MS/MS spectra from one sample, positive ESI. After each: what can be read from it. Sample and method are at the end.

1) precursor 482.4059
strong (>30%): 133.086 89.060 283.176 [C12H27O7+] 177.112 359.176 144.900 194.055 104.144
Annotation: C25H56NO7+; most likely C25H52O7 as [M+NH4]+. No structure assigned. Class: Organooxygen compounds. A better scan would help confirm this. (p = 0.92). Observed at 22.5 min. Energy setting: 25.
Candidates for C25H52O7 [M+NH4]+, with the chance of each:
CCCCCCCCCCCCCOCCOCCOCCOCCOCCOCCO, p=0.30
CCCCCCCCCCCC(C)OCCOCCOCCOCCOCCOCCO (in silico), p=0.04
CC(C)CCCCCCCCCCOCCOCCOCCOCCOCCOCCO, p=0.03
none of these, p=0.63

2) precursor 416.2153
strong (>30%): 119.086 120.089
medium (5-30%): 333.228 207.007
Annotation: Ion formula probably C24H31O6+. What was isolated is the M+1 isotope of that ion. Observed at 22.5 min. Energy setting: 25.

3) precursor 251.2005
strong (>30%): 251.201 [C16H27O2+ (precursor)] 241.988 223.977
medium (5-30%): 215.179 233.191 [C16H25O+ loss of H2O] 95.086 [C7H11+] 93.070 [C7H9+] 113.096 [C7H13O+] 81.071 [C6H9+] 135.081 [C9H11O+] 119.086 [C9H11+] 141.127 [C9H17O+] 97.066 [C6H9O+] 121.102 [C9H13+] 107.086 [C8H11+] 85.102 [C6H13+] 109.102 [C8H13+] 149.096 [C10H13O+] 85.065 [C5H9O+] 135.117 [C10H15+] 133.101 [C10H13+] 167.143 123.080 [C8H11O+] 233.153 123.117 [C9H15+] 147.117 [C11H15+] 137.097 [C9H13O+] 239.967
Annotation: Ion formula C16H27O2+; adduct and structure open. (p = 0.91). Observed at 22.5 min. Energy setting: 25.

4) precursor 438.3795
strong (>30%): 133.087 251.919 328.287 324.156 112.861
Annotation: Ion formula probably C23H52NO6+. A better scan would help confirm this. Observed at 22.5 min. Energy setting: 25.

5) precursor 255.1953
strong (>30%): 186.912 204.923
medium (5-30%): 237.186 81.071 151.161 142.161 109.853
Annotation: Ion formula probably C15H27O3+. A better scan would help confirm this. Some main peaks are unassigned, so the spectrum may be mixed. The spectrum may be mixed. Observed at 22.5 min. Energy setting: 25.

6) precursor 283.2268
strong (>30%): 89.060 133.086 265.216 81.070 [C6H9+] 141.888
Annotation: Ion formula probably C17H31O3+. (p = 0.68) The spectrum may be mixed. Observed at 22.5 min. Energy setting: 25.

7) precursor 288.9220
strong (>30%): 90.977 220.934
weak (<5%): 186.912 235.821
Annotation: Reads as inorganic or metal-containing ion. (p = 0.65). Observed at 22.5 min. Energy setting: 25.

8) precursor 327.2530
strong (>30%): 327.254 [C19H35O4+ (precursor)] 89.061 109.101 [C8H13+] 148.004
Annotation: Ion formula C19H35O4+; adduct and structure open. A better scan would help confirm this. (p = 0.98). Observed at 22.5 min. Energy setting: 25.

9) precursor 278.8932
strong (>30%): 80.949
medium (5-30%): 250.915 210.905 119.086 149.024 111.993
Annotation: Reads as inorganic or metal-containing ion. A better scan would help confirm this. (p = 0.78) The spectrum may be mixed. Observed at 22.6 min. Energy setting: 25.

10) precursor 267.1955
strong (>30%): 95.086 [C7H11+] 238.898 267.195 [C16H27O3+ (precursor)] 163.017
Annotation: Ion formula probably C16H27O3+. A better scan would help confirm this. (p = 0.89). Observed at 22.6 min. Energy setting: 25.
Candidates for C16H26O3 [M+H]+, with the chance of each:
Malfilanol B, COC(=O)C1=CC2CC(C)(C)CCC(C)(O)C2CC1, p=0.20
CC12OC3(CCCCC3)C(C)(OC13CCCCC3)O2, p=0.03
CC(CO)C1CCC(C)C2CCC3(C)C=CC12OO3, p=0.03
none of these, p=0.74

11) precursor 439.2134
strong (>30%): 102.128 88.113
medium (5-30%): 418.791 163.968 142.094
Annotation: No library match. No confident formula. Small ions: 102.128 C6H16N+, 88.113 C5H14N+. Observed at 22.6 min. Energy setting: 25.

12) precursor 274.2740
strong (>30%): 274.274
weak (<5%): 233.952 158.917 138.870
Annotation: Ion formula probably C16H36NO2+. Observed at 22.6 min. Energy setting: 25.

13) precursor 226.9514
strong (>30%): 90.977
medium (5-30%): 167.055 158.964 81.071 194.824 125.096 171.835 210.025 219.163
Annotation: Reads as salt cluster ion (C3HO4F3Na3+). (p = 0.97). Observed at 22.6 min. Energy setting: 25.

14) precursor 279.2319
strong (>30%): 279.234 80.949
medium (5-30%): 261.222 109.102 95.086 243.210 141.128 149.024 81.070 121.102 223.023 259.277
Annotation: Ion formula C18H31O2+; adduct and structure open. The spectrum may be mixed. Observed at 22.6 min. Energy setting: 25.

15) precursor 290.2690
strong (>30%): 290.269 [C16H36NO3+ (precursor)]
medium (5-30%): 242.248 [C15H32NO+ loss of CH4O2]
weak (<5%): 82.993
Annotation: Ion formula probably C16H36NO3+. A better scan would help confirm this. (p = 0.90). Observed at 22.6 min. Energy setting: 25.

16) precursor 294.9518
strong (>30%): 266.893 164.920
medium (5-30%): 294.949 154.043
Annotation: Reads as inorganic or metal-containing ion. A better scan would help confirm this. (p = 0.78) The spectrum may be mixed. Observed at 22.6 min. Energy setting: 25.

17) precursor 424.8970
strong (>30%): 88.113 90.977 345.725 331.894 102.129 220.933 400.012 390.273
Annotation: Reads as inorganic or metal-containing ion. A better scan would help confirm this. (p = 0.78) The spectrum may be mixed. Observed at 22.6 min. Energy setting: 25.

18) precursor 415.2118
strong (>30%): 119.086 [C9H11+]
weak (<5%): 352.113 296.878 90.008 198.004
Annotation: Ion formula probably C24H31O6+. A better scan would help confirm this. (p = 0.90). Observed at 22.6 min. Energy setting: 25.
Candidates, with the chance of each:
Schizandrin, COc1cc2c(c(OC)c1OC)-c1c(cc(OC)c(OC)c1OC)CC(C)(O)C(C)C2 as [M+H-H2O]+, p=0.28
Dimethyldibenzylidene sorbitol, Cc1ccc(C2OC3COC(c4ccc(C)c(C)c4)OC3C(C(O)CO)O2)cc1C as [M+H]+, p=0.06
CCc1ccc(C2OC3COC(c4ccc(CC)cc4)OC3C(C(O)CO)O2)cc1 as [M+H]+, p=0.03
none of these, p=0.63

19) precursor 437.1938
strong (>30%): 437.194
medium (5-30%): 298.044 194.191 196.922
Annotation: Ion formula probably C24H30NaO6+. Another ion of the same compound would help confirm this. Observed at 22.6 min. Energy setting: 25.

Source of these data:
Species: Homo sapiens
Instrument: Thermo Q Exactive Orbitrap
Run details: blank or medium control
Method: positive ion mode
Medium: DMEM with 10% fetal bovine serum
Genotype: control shRNA (shNC)
Extract: methanol-chloroform lipid extraction
Strain: RCC4
Material: renal cancer cells
Data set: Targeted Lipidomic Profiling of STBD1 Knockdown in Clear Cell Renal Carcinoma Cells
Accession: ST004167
